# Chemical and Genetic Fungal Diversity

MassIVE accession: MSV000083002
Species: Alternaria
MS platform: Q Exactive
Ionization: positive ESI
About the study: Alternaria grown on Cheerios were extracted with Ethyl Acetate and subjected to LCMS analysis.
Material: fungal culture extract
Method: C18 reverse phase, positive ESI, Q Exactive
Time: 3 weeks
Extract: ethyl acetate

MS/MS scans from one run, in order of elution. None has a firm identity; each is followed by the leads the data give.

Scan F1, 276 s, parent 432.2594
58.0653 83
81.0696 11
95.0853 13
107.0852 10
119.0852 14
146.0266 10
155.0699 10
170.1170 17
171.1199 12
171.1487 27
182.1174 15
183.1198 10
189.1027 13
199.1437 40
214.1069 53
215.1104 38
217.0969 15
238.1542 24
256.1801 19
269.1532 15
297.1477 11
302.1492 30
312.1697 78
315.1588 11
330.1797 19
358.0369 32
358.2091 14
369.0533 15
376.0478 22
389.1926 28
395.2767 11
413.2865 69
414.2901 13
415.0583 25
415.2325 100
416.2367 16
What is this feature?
Mass differences fit NH3 to 415.2325. Fragment formulas: 415.2325 C22H31N4O4+, 58.0653 C3H8N+. [M+NH4]+ of C22H30N4O4; probably Tentoxin, CC(C)CC1NC(=O)C(C)N(C)C(=O)CNC(=O)C(=Cc2ccccc2)N(C)C1=O or a near isomer. Likely class: Carboxylic acids and derivatives.
Structure candidates for C22H30N4O4 [M+NH4]+, most likely first: Tentoxin, CC(C)CC1NC(=O)C(C)N(C)C(=O)CNC(=O)C(=Cc2ccccc2)N(C)C1=O (26%); none of these (74%)

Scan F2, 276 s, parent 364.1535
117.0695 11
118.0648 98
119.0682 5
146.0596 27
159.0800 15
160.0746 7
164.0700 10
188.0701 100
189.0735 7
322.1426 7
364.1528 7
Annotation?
Assigned ions: 188.0701 C11H10NO2+, 159.0800 C11H11O+, 146.0596 C9H8NO+, 118.0648 C8H8N+. Best ion formula, uncertain: C22H22NO4+.

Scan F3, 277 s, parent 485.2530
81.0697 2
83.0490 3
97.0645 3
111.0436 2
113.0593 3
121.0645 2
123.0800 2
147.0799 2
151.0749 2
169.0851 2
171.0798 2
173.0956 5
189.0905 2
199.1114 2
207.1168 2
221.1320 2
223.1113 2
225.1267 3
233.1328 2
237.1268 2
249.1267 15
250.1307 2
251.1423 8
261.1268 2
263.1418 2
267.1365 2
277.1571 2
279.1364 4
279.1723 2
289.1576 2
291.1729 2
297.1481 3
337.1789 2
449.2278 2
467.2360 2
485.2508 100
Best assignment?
Best ion formula, uncertain: C28H37O7+. This scan alone may not settle the call.

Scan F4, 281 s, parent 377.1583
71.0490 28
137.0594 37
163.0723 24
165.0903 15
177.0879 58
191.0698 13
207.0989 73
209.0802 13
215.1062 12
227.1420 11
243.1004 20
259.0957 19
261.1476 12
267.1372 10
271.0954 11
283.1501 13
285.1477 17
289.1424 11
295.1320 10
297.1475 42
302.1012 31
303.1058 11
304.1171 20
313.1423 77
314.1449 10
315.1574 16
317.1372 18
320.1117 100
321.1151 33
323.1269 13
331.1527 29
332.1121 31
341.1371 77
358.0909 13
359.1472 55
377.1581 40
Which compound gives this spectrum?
Mass differences fit H2O to 359.1472, 2 H2O to 341.1371, CH2O2 to 331.1527, CH2O2 + H2O to 313.1423. Fragment formulas: 341.1371 C20H21O5+, 313.1423 C19H21O4+. Likely formula C20H24O7 ([M+H]+, ion C20H25O7+).
Structure candidates for C20H24O7 [M+H]+, most likely first: Ailanthone, C=C1C(O)C2(O)OCC34C(CC5C(C)=CC(=O)C(O)C5(C)C23)OC(=O)CC14 (28%); Sculponin g, C=C1C(=O)C23CC1CC(O)C2C12COC4OC(O)C(C)(CCC1OC3=O)C42 (8%); none of these (64%)

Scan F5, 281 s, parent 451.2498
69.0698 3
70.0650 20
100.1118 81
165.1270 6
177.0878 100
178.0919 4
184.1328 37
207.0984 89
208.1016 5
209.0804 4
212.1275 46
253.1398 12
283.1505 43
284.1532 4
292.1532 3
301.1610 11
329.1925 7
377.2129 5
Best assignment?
By mass alone: 165.1270 C11H17O+, 100.1118 C6H14N+, 70.0650 C4H8N+.

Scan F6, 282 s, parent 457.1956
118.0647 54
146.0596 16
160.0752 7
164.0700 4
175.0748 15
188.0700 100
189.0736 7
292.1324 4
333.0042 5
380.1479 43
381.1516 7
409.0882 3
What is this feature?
Best ion formula, uncertain: C24H29N2O7+. This scan alone may not settle the call.

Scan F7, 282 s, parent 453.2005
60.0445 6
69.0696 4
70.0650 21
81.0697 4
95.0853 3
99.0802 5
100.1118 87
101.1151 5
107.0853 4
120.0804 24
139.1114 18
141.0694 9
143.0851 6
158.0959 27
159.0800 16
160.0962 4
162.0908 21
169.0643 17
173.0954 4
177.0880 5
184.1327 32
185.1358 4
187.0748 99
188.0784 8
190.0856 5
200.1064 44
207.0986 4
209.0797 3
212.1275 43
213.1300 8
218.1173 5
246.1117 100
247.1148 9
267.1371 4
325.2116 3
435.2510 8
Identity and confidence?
By mass alone: 158.0959 C11H12N+, 120.0804 C8H10N+, 100.1118 C6H14N+. Candidate ion formulas, none certain: C25H29N2O6+, score 0.76. If right, neutral C25H28N2O6, [M+H]+.

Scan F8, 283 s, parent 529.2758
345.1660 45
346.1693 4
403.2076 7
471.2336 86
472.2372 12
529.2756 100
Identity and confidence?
Main product ions: 471.2336 C25H36NaO7+, 403.2076 C21H32NaO6+, 345.1660 C18H26NaO5+. Likely formula C28H42O8 ([M+Na]+, ion C28H42NaO8+).

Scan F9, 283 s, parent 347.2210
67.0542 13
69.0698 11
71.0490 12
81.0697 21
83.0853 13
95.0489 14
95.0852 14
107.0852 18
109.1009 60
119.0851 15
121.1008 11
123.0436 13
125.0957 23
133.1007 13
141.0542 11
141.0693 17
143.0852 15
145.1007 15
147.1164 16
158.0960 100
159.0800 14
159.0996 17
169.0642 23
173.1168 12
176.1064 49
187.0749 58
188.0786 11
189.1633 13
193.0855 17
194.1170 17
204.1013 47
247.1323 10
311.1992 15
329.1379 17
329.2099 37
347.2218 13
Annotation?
Mass differences fit H2O to 329.2099, 2 H2O to 311.1992. Fragment formulas: 187.0749 C12H11O2+, 109.1009 C8H13+. Ion formula C21H31O4+; adduct and structure open.
Structure candidates for C21H32O5 [M+H-H2O]+, most likely first: Tetrahydrocortisone, CC12CCC(O)CC1CCC1C2C(=O)CC2(C)C1CCC2(O)C(=O)CO (22%); none of these (78%)

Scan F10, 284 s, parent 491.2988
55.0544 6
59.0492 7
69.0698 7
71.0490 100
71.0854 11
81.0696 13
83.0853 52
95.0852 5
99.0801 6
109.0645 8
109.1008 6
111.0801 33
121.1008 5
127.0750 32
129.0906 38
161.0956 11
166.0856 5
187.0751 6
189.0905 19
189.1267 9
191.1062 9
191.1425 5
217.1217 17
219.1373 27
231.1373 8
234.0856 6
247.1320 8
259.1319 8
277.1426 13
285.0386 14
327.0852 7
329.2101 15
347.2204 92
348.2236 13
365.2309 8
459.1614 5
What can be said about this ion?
Fragments: 347.2204 C21H31O4+, 71.0490 C4H7O+. Best ion formula, uncertain: C28H43O7+.

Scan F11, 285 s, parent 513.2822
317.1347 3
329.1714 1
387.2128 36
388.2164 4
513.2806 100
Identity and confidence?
Main product ions: 387.2128 C21H32NaO5+, 317.1347 C16H22NaO5+. Likely formula C28H42O7 ([M+Na]+, ion C28H42NaO7+).

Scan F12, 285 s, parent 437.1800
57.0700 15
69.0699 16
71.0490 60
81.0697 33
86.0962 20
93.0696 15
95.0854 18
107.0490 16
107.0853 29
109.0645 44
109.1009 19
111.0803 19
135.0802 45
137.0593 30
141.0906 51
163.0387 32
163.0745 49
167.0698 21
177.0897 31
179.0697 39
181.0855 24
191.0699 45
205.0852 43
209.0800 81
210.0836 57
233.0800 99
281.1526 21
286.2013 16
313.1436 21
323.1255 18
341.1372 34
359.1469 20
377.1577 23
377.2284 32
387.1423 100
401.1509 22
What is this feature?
By mass alone: 141.0906 C8H13O2+, 135.0802 C9H11O+, 71.0490 C4H7O+.

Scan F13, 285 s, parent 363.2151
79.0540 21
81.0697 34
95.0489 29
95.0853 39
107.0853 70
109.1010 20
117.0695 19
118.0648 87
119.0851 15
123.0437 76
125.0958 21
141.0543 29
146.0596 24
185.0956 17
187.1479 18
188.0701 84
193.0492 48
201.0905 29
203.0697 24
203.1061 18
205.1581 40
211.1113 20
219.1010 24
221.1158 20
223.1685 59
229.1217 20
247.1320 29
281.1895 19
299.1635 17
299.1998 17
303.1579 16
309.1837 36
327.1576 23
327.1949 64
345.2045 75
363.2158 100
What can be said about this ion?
Mass differences fit H2O to 345.2045, 2 H2O to 327.1949, 3 H2O to 309.1837, CH2O2 + H2O to 299.1998. Likely formula C21H30O5 ([M+H]+, ion C21H31O5+). Likely class: Prenol lipids.
Structure candidates for C21H30O5 [M+H]+, most likely first: Tricycloalternarene K, CC(CCCC(C)C1=CCC2(C)OC3=C(CC12)C(=O)CCC3O)C(=O)O (8%); CC(CCCC(C)C1=CCC2(C)OC3=C(CC12)C(=O)C(O)CC3)C(=O)O (4%); CC(C=O)=CCCC(C)C1=CCC(C)(O)C1CC1=C(O)CCC(O)C1=O (3%); none of these (85%)

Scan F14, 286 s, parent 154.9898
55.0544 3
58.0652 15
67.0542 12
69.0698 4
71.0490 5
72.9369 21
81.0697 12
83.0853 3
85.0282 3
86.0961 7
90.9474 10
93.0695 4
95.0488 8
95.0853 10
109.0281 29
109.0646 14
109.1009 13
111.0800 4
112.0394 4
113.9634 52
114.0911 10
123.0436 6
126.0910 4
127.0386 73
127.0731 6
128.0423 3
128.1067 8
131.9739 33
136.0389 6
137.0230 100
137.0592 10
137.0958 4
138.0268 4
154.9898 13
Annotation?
Reads as iron adduct ion (FeC4H7N2O+).

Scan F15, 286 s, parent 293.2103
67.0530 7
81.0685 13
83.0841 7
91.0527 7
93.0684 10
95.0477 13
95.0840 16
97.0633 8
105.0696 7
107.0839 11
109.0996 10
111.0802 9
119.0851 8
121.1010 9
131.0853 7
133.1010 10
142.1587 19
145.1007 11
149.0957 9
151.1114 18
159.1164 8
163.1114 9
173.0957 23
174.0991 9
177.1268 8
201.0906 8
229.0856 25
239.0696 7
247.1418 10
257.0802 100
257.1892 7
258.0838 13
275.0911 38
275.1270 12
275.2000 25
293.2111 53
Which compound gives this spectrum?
Mass differences fit H2O to 275.2000. Ion formula C18H29O3+; adduct and structure open. This scan alone may not settle the call. Some main peaks are unassigned, so the spectrum may be mixed.

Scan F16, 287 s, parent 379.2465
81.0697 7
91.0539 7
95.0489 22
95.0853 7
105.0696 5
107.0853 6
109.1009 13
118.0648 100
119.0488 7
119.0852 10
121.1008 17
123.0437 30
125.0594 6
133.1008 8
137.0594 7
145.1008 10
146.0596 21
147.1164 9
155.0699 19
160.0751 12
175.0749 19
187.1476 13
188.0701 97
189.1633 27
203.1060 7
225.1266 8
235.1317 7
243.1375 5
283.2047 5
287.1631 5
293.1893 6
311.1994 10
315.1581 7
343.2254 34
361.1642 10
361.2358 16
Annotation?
Mass differences fit H2O to 361.2358, 2 H2O to 343.2254. Main product ions: 343.2254 C22H31O3+, 189.1633 C14H21+, 123.0437 C7H7O2+. Likely formula C22H34O5 ([M+H]+, ion C22H35O5+). Some main peaks are unassigned, so the spectrum may be mixed.
